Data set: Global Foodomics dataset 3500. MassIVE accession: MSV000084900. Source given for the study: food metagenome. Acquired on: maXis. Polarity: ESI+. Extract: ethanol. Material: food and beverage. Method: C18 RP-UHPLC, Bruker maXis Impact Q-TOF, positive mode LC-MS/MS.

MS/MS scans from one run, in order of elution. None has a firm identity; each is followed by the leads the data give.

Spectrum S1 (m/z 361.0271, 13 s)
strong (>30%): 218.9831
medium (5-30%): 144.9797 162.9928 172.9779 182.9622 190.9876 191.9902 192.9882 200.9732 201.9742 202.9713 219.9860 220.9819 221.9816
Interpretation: Reads as inorganic or metal-containing ion.

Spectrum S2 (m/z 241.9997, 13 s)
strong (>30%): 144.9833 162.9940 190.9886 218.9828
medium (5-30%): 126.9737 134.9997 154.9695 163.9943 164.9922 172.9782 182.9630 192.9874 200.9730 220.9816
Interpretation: Reads as inorganic or metal-containing ion.

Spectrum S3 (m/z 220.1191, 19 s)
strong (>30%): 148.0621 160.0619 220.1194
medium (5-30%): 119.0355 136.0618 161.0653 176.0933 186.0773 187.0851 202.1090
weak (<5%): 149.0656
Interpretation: [M+H]+ of C10H13N5O, probably Zeatin, CC(=CCNc1nc[nH]c2ncnc1-2)CO. Class: Imidazopyrimidines.
Ranked candidates for C10H13N5O [M+H]+: Zeatin, CC(=CCNc1nc[nH]c2ncnc1-2)CO (0.71); CC1(C)OC1CNc1ncnc2nc[nH]c12 (in silico) (0.03); not listed (0.26)
Peak assignments: 119.0355 C5H3N4+ from *c1nc[nH]c2ncnc1-2; 136.0618 C5H6N5+ protonated adenine; 148.0621 C6H6N5+ from *CNc1nc[nH]c2ncnc1-2; 160.0619 C7H6N5+ loss of C3H8O; 176.0933 C8H10N5+ loss of C2H4O; 186.0773 C9H8N5+ loss of CH6O; 202.1090 C10H12N5+ loss of H2O; 220.1194 C10H14N5O+ precursor

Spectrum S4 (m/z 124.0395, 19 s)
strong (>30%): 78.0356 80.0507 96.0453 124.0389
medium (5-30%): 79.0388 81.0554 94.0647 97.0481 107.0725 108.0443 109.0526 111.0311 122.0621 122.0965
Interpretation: [M+H]+ of C6H5NO2, probably nicotinic acid, O=C(O)c1cccnc1.

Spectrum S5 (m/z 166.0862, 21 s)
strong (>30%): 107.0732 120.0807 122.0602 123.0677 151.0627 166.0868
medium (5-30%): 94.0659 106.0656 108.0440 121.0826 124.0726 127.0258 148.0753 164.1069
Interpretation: Likely formula C9H11NO2 ([M+H]+, ion C9H12NO2+).
Peak assignments: 94.0659 C6H8N+ loss of C3H4O2; 106.0656 C7H8N+ loss of C2H4O2; 107.0732 C7H9N+•; 108.0440 C6H6NO+ loss of C3H6O; 120.0807 C8H10N+ loss of CH2O2; 122.0602 C7H8NO+ loss of C2H4O; 123.0677 C7H9NO+•; 148.0753 C9H10NO+ loss of H2O; 151.0627 C8H9NO2+•; 166.0868 C9H12NO2+ precursor

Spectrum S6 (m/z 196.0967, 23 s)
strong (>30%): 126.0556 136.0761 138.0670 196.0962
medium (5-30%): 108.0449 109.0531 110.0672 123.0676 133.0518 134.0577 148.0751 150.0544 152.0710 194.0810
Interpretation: Ion formula probably C10H14NO3+.
Peak assignments: 108.0449 C6H6NO+ loss of C4H8O2; 109.0531 C6H7NO+•; 123.0676 C7H9NO+•; 126.0556 C6H8NO2+ loss of C4H6O; 133.0518 C8H7NO+•; 136.0761 C8H10NO+ loss of C2H4O2; 138.0670 C8H10O2+•; 148.0751 C9H10NO+ loss of CH4O2; 150.0544 C8H8NO2+ loss of C2H6O; 152.0710 C8H10NO2+ loss of C2H4O; 196.0962 C10H14NO3+ precursor

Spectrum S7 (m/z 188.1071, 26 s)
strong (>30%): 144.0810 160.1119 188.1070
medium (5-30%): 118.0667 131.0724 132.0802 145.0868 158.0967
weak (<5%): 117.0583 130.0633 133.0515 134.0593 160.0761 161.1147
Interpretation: Ion formula probably C12H14NO+. The call may need more than this one scan.
Peak assignments: 131.0724 C9H9N+•; 132.0802 C9H10N+ loss of C3H4O; 134.0593 C8H8NO+ loss of C4H6; 144.0810 C10H10N+ loss of C2H4O; 158.0967 C11H12N+ loss of CH2O; 160.0761 C10H10NO+ loss of C2H4; 160.1119 C11H14N+ loss of CO; 188.1070 C12H14NO+ precursor

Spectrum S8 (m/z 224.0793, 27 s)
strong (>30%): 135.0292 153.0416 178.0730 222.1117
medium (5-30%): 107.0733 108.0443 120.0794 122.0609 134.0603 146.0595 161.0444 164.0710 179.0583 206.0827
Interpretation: Likely formula C8H9N5O3 ([M+H]+, ion C8H10N5O3+).

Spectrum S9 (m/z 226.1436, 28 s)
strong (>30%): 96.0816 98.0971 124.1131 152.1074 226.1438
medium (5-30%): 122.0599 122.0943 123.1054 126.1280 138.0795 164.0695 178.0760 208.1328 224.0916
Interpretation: Ion formula C12H20NO3+; adduct and structure open. A better scan would help confirm this.
Peak assignments: 96.0816 C6H10N+ loss of C6H10O3; 98.0971 C6H12N+ loss of C6H8O3; 122.0599 C7H8NO+ loss of C5H12O2; 124.1131 C8H14N+ loss of C4H6O3; 126.1280 C8H16N+ loss of C4H4O3; 152.1074 C9H14NO+ loss of C3H6O2; 208.1328 C12H18NO2+ loss of H2O; 226.1438 C12H20NO3+ precursor

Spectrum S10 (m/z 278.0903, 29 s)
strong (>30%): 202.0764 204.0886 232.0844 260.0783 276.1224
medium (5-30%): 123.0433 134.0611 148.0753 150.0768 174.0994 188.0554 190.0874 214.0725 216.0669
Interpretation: Precursor loses CH2O2 to 232.0844. Fragments with one fitting formula: 150.0768 C5H12NO4+. No formula scored well. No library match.

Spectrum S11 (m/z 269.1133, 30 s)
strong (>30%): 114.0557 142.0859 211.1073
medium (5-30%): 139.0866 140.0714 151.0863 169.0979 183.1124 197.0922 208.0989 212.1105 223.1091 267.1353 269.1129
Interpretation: Ion formula probably C12H17N2O5+.
Peak assignments: 114.0557 C5H8NO2+ loss of C7H9NO3; 139.0866 C7H11N2O+ loss of C5H6O4; 140.0714 C7H10NO2+ loss of C5H7NO3; 142.0859 C7H12NO2+ loss of C5H5NO3; 151.0863 C8H11N2O+ loss of C4H6O4; 169.0979 C8H13N2O2+ loss of C4H4O3; 183.1124 C9H15N2O2+ loss of C3H2O3; 197.0922 C9H13N2O3+ loss of C3H4O2; 211.1073 C10H15N2O3+ loss of C2H2O2; 223.1091 C11H15N2O3+ loss of CH2O2; 269.1129 C12H17N2O5+ precursor

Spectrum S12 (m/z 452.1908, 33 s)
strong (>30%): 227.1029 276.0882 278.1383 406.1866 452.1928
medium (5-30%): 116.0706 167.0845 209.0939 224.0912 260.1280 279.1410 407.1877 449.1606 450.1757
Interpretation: Precursor loses CH2O2 to 406.1866. Fragments with one fitting formula: 116.0706 C5H10NO2+. No formula scored well. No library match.

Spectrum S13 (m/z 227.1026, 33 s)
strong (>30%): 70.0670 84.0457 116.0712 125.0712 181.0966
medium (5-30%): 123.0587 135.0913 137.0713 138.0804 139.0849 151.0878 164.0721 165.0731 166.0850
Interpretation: Likely formula C10H14N2O4 ([M+H]+, ion C10H15N2O4+). A better scan would help confirm this.
Ranked candidates for C10H14N2O4 [M+H]+: Cyclo(Pro-Glu), O=C(O)CCC1NC(=O)C2CCCN2C1=O (0.13); not listed (0.87)
Peak assignments: 116.0712 C5H10NO2+ loss of C5H5NO2; 125.0712 C6H9N2O+ loss of C4H6O3; 135.0913 C8H11N2+ loss of C2H4O4; 137.0713 C7H9N2O+ loss of C3H6O3; 151.0878 C8H11N2O+ loss of C2H4O3; 181.0966 C9H13N2O2+ loss of CH2O2

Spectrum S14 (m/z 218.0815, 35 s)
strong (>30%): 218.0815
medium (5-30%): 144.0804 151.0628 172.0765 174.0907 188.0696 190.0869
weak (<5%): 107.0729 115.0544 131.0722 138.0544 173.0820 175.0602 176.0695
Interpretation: Likely formula C12H11NO3 ([M+H]+, ion C12H12NO3+).
Peak assignments: 107.0729 C7H9N+•; 115.0544 C9H7+ loss of C3H5NO3; 131.0722 C9H9N+•; 138.0544 C7H8NO2+ loss of C5H4O; 144.0804 C10H10N+ loss of C2H2O3; 151.0628 C8H9NO2+•; 172.0765 C11H10NO+ loss of CH2O2; 174.0907 C11H12NO+ loss of CO2; 190.0869 C11H12NO2+ loss of CO; 218.0815 C12H12NO3+ precursor

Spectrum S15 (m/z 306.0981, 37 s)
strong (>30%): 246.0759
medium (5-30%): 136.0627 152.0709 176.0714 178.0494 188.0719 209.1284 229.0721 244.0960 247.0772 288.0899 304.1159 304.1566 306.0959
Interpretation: Ion formula probably C15H16NO6+. A better scan would help confirm this.
Peak assignments: 152.0709 C8H10NO2+ loss of C7H6O4; 176.0714 C10H10NO2+ loss of C5H6O4; 178.0494 C9H8NO3+ loss of C6H8O3; 188.0719 C11H10NO2+ loss of C4H6O4; 229.0721 C10H13O6+ loss of C5H3N; 246.0759 C13H12NO4+ loss of C2H4O2; 306.0959 C15H16NO6+ precursor
